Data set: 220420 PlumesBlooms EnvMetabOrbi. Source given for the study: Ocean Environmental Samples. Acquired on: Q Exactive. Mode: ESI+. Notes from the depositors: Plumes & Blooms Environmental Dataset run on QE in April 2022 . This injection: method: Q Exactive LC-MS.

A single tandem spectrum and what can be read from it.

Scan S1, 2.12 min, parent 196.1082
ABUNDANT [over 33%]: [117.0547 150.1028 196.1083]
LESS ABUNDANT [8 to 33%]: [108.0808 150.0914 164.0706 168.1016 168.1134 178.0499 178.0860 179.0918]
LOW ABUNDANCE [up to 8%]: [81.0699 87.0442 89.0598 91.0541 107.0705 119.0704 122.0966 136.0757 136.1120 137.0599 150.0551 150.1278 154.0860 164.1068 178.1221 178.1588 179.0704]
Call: Precursor loses CO to 168.1134, CH2O2 to 150.1028. Fragments with one fitting formula: 168.1134 C8H14N3O+, 150.1028 C8H12N3+, 150.0914 C9H12NO+, 136.0757 C8H10NO+, 117.0547 C5H9O3+, 108.0808 C7H10N+, 89.0598 C4H9O2+, 87.0442 C4H7O2+.
